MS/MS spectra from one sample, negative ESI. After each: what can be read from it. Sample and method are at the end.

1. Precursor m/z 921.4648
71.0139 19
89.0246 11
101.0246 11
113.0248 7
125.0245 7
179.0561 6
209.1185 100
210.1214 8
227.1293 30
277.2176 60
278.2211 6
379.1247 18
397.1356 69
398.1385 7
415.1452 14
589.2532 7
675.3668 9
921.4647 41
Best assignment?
By mass alone: 125.0245 C6H5O3-, 113.0248 C5H5O3-, 101.0246 C4H5O3-, 89.0246 C3H5O3-, 71.0139 C3H3O2-. Energy setting: 27.5.

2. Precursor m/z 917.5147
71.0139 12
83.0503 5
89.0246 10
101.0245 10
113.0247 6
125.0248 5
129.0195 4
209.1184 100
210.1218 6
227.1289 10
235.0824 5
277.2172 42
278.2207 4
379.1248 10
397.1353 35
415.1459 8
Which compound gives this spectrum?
By mass alone: 113.0247 C5H5O3-, 101.0245 C4H5O3-, 89.0246 C3H5O3-, 71.0139 C3H3O2-. Energy setting: 27.5.

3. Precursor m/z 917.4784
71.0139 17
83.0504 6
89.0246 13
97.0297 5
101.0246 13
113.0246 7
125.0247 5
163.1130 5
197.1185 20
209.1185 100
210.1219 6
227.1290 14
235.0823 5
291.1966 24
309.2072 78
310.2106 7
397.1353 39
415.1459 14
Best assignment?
By mass alone: 163.1130 C11H15O-, 125.0247 C6H5O3-, 113.0246 C5H5O3-, 101.0246 C4H5O3-, 97.0297 C5H5O2-, 89.0246 C3H5O3-, 83.0504 C5H7O-, 71.0139 C3H3O2-. Energy setting: 27.5.

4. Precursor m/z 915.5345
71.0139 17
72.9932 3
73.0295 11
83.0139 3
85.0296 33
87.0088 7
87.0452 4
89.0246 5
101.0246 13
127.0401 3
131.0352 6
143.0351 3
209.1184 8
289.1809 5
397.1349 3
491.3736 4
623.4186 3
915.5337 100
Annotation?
By mass alone: 143.0351 C6H7O4-, 131.0352 C5H7O4-, 127.0401 C6H7O3-, 101.0246 C4H5O3-, 89.0246 C3H5O3-, 87.0452 C4H7O2-, 87.0088 C3H3O3-, 85.0296 C4H5O2-, 83.0139 C4H3O2-, 73.0295 C3H5O2-, 72.9932 C2HO3-, 71.0139 C3H3O2-. Commonly read as 89.0246 (lactate), though other structures fit. Energy setting: 27.5.

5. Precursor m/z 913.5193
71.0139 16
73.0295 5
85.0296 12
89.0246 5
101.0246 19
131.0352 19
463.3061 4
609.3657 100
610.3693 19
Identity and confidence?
By mass alone: 131.0352 C5H7O4-, 101.0246 C4H5O3-, 85.0296 C4H5O2-, 71.0139 C3H3O2-. Energy setting: 27.5.

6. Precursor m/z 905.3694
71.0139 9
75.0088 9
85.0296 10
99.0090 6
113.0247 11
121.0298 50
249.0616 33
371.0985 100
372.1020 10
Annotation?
By mass alone: 113.0247 C5H5O3-, 99.0090 C4H3O3-, 85.0296 C4H5O2-, 75.0088 C2H3O3-, 71.0139 C3H3O2-. Energy setting: 27.5.

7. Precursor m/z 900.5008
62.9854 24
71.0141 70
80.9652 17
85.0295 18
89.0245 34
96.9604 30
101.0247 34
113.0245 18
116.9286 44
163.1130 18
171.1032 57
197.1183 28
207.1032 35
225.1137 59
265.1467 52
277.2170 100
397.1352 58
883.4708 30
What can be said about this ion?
By mass alone: 171.1032 C9H15O3-, 163.1130 C11H15O-, 113.0245 C5H5O3-, 101.0247 C4H5O3-, 89.0245 C3H5O3-, 85.0295 C4H5O2-, 71.0141 C3H3O2-. Commonly read as 113.0245 (hexuronic acid or hexose fragment), 89.0245 (lactate), though other structures fit. Energy setting: 27.5.

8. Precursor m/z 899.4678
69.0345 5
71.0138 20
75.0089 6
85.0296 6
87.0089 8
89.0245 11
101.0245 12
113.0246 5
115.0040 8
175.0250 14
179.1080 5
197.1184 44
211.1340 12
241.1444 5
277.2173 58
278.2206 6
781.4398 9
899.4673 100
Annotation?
By mass alone: 115.0040 C4H3O4-, 113.0246 C5H5O3-, 101.0245 C4H5O3-, 89.0245 C3H5O3-, 87.0089 C3H3O3-, 85.0296 C4H5O2-, 75.0089 C2H3O3-, 71.0138 C3H3O2-, 69.0345 C4H5O-. Commonly read as 89.0245 (lactate), though other structures fit. Energy setting: 27.5.

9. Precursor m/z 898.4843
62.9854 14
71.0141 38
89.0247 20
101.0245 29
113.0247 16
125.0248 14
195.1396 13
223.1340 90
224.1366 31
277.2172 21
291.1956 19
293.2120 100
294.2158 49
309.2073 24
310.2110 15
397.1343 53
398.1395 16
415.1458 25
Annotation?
By mass alone: 125.0248 C6H5O3-, 113.0247 C5H5O3-, 101.0245 C4H5O3-, 89.0247 C3H5O3-, 71.0141 C3H3O2-. Commonly read as 113.0247 (hexuronic acid or hexose fragment), 89.0247 (lactate), though other structures fit. Energy setting: 27.5.

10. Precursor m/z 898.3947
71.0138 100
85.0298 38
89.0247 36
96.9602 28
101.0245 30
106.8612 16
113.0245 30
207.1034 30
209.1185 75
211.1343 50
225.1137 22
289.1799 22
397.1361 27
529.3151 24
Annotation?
By mass alone: 113.0245 C5H5O3-, 101.0245 C4H5O3-, 89.0247 C3H5O3-, 85.0298 C4H5O2-, 71.0138 C3H3O2-. Commonly read as 113.0245 (hexuronic acid or hexose fragment), 89.0247 (lactate), though other structures fit. Energy setting: 27.5.

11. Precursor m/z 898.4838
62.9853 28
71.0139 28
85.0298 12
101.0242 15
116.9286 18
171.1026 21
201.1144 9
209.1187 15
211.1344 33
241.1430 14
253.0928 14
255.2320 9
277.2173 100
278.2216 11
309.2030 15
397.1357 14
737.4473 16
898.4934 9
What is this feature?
By mass alone: 171.1026 C9H15O3-, 101.0242 C4H5O3-, 85.0298 C4H5O2-, 71.0139 C3H3O2-. Energy setting: 27.5.

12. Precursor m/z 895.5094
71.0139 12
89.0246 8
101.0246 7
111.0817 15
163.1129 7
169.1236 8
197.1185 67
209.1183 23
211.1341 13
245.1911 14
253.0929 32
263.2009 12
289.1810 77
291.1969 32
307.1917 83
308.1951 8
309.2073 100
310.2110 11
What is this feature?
By mass alone: 169.1236 C10H17O2-, 163.1129 C11H15O-, 111.0817 C7H11O-, 101.0246 C4H5O3-, 89.0246 C3H5O3-, 71.0139 C3H3O2-. Energy setting: 27.5.

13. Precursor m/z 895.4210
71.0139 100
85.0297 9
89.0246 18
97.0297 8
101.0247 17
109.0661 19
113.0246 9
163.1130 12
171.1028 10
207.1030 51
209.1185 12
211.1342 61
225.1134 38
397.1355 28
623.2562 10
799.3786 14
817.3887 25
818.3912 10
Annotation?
By mass alone: 171.1028 C9H15O3-, 163.1130 C11H15O-, 113.0246 C5H5O3-, 109.0661 C7H9O-, 101.0247 C4H5O3-, 97.0297 C5H5O2-, 89.0246 C3H5O3-, 85.0297 C4H5O2-, 71.0139 C3H3O2-. Commonly read as 89.0246 (lactate), though other structures fit. Energy setting: 27.5.

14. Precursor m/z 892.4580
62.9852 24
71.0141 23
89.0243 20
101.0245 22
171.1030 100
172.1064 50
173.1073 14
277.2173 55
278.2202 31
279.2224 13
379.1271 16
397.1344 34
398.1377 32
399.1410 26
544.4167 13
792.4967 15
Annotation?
By mass alone: 171.1030 C9H15O3-, 101.0245 C4H5O3-, 89.0243 C3H5O3-, 71.0141 C3H3O2-. Commonly read as 89.0243 (lactate), though other structures fit. Energy setting: 27.5.

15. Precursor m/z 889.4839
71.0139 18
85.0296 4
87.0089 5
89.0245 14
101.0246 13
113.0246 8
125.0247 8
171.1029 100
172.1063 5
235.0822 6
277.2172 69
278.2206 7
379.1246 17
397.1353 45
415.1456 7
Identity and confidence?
By mass alone: 171.1029 C9H15O3-, 125.0247 C6H5O3-, 113.0246 C5H5O3-, 101.0246 C4H5O3-, 89.0245 C3H5O3-, 71.0139 C3H3O2-. Energy setting: 27.5.

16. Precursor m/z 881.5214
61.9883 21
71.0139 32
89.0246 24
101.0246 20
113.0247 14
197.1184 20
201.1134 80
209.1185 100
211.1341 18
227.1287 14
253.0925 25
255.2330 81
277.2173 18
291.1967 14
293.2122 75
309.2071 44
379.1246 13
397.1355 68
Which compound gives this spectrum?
By mass alone: 113.0247 C5H5O3-, 101.0246 C4H5O3-, 89.0246 C3H5O3-, 71.0139 C3H3O2-. Commonly read as 89.0246 (lactate), though other structures fit. Energy setting: 27.5.

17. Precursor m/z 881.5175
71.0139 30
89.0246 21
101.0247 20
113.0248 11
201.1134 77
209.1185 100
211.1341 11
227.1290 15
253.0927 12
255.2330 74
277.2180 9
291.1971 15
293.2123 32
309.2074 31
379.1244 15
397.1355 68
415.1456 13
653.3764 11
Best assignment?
By mass alone: 113.0248 C5H5O3-, 101.0247 C4H5O3-, 89.0246 C3H5O3-, 71.0139 C3H3O2-. Commonly read as 89.0246 (lactate), though other structures fit. Energy setting: 27.5.

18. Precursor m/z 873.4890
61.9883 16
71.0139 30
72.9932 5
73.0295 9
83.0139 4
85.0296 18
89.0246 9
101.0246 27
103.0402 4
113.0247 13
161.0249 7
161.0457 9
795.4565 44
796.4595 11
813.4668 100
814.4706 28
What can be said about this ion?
By mass alone: 161.0457 C6H9O5-, 113.0247 C5H5O3-, 101.0246 C4H5O3-, 89.0246 C3H5O3-, 85.0296 C4H5O2-, 73.0295 C3H5O2-, 71.0139 C3H3O2-. Energy setting: 27.5.

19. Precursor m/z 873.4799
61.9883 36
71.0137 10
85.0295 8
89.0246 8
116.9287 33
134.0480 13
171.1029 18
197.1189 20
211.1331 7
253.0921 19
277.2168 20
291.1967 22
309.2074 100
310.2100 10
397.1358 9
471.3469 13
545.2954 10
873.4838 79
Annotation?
By mass alone: 171.1029 C9H15O3-, 89.0246 C3H5O3-, 85.0295 C4H5O2-, 71.0137 C3H3O2-. Energy setting: 27.5.

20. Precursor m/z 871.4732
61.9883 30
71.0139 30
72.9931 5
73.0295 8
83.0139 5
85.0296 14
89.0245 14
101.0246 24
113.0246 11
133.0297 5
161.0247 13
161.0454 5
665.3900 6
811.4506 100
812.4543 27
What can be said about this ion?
By mass alone: 113.0246 C5H5O3-, 101.0246 C4H5O3-, 89.0245 C3H5O3-, 85.0296 C4H5O2-, 73.0295 C3H5O2-, 71.0139 C3H3O2-. Energy setting: 27.5.

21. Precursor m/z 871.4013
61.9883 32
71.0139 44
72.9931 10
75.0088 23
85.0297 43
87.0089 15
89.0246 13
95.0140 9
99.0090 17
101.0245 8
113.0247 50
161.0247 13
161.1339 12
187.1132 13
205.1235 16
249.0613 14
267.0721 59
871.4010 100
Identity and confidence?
By mass alone: 161.1339 C12H17-, 113.0247 C5H5O3-, 101.0245 C4H5O3-, 99.0090 C4H3O3-, 95.0140 C5H3O2-, 89.0246 C3H5O3-, 87.0089 C3H3O3-, 85.0297 C4H5O2-, 75.0088 C2H3O3-, 72.9931 C2HO3-, 71.0139 C3H3O2-. Commonly read as 113.0247 (hexuronic acid or hexose fragment), 89.0246 (lactate), though other structures fit. Energy setting: 27.5.

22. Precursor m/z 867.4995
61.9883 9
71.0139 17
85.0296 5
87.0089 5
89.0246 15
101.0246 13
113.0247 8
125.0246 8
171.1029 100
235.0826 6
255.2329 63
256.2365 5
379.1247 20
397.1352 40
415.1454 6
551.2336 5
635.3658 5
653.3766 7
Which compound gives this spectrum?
By mass alone: 171.1029 C9H15O3-, 125.0246 C6H5O3-, 113.0247 C5H5O3-, 101.0246 C4H5O3-, 89.0246 C3H5O3-, 87.0089 C3H3O3-, 71.0139 C3H3O2-. Energy setting: 27.5.

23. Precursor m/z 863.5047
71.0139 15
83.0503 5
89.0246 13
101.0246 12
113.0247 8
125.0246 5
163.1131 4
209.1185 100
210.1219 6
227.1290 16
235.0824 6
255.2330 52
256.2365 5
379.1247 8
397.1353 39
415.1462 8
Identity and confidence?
By mass alone: 125.0246 C6H5O3-, 113.0247 C5H5O3-, 101.0246 C4H5O3-, 89.0246 C3H5O3-, 83.0503 C5H7O-, 71.0139 C3H3O2-. Energy setting: 27.5.

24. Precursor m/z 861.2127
151.0039 6
243.0300 5 C13H7O5-
255.0299 16
271.0247 32
300.0276 61 C15H8O7-•
301.0348 25
609.1477 100 C27H29O16-
610.1504 12
Which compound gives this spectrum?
Likely formula C38H40O20 ([M+HCOO]-, ion C39H41O22-). Likely class: Flavonoids. Confidence 0.74. Energy setting: 27.5.

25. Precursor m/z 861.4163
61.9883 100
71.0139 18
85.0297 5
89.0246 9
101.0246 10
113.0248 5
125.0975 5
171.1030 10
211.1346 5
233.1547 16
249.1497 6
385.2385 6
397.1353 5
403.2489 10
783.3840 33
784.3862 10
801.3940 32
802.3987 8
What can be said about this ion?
By mass alone: 171.1030 C9H15O3-, 113.0248 C5H5O3-, 101.0246 C4H5O3-, 89.0246 C3H5O3-, 71.0139 C3H3O2-. Energy setting: 27.5.

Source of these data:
Species named by the depositors: Ziziphus jujuba
MS platform: Q Exactive
Data set: Reference metabolome of Ziziphus jujuba, several tissues, redundant spectra removed
